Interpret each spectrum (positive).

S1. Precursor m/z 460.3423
strong (>30%): 195.138 [C12H19O2+]
medium (5-30%): 91.054 [C7H7+] 95.086 [C7H11+] 105.034 [C7H5O+] 109.101 [C8H13+] 117.070 [C9H9+] 140.143 [C9H18N+] 149.132 [C11H17+] 151.148 [C11H19+] 306.316 [C21H40N+] 348.287 417.239
weak (<5%): 119.085 [C9H11+] 139.076 [C8H11O2+] 404.214
Annotation: Tentative composition C28H46NO4+. Estimated probability 0.69. RT = 1621 s

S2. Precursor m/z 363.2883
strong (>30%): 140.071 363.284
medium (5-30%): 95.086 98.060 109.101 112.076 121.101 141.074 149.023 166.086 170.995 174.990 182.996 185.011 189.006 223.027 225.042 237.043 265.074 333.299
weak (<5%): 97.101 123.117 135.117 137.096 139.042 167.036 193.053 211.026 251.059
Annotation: By mass alone: 121.101 C9H13+, 109.101 C8H13+, 98.060 C5H8NO+, 95.086 C7H11+. RT = 1657 s

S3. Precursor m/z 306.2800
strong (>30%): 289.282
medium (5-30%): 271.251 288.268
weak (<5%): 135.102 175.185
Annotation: Tentative composition C20H36NO+. Much of the strong signal is not assigned to this ion. RT = 1623 s

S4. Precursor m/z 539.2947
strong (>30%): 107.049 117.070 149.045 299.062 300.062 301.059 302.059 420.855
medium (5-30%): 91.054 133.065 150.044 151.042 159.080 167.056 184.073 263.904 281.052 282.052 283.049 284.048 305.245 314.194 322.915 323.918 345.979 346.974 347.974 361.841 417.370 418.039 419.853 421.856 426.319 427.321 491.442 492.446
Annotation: By mass alone: 117.070 C9H9+, 91.054 C7H7+. Possible markers: 91.054 (benzyl or tropylium). RT = 1665 s

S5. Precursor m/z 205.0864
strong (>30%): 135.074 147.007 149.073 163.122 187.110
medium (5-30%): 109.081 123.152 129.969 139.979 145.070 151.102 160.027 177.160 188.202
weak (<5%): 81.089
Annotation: Tentative composition C12H13O3+. A better scan would help confirm this. Much of the strong signal is not assigned to this ion. RT = 1654 s

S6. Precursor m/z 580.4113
strong (>30%): 440.292 [C26H38N3O3+] 496.354 [C30H46N3O3+]
medium (5-30%): 291.195 301.212 [C15H29N2O4+] 375.252 376.260 [C21H34N3O3+] 412.297 [C25H38N3O2+] 524.349 [C31H46N3O4+] 580.412 [C35H54N3O4+ (precursor)]
Annotation: Tentative composition C35H54N3O4+. Estimated probability 0.61. RT = 1640 s

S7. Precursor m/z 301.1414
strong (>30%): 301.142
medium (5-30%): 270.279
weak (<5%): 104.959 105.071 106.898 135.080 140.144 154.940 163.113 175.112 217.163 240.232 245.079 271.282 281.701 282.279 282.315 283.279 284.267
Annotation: Composition C16H22NaO4+; not identified further. Another ion of the same compound would help confirm this. RT = 1649 s

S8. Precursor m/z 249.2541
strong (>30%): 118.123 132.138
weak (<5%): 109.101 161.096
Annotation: By mass alone: 132.138 C7H18NO+, 118.123 C6H16NO+. RT = 1620 s

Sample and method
Source: Homo sapiens
Acquired on: LTQ Orbitrap Velos
Extract: MPLEx chloroform/methanol, lipid phase
Time: 0 h
Method: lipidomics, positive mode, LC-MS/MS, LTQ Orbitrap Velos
Treatment: mock infection
Material: primary human airway epithelial cells
Study: Primary human airway epithelial cells lipidome response to an icMERS coronavirus
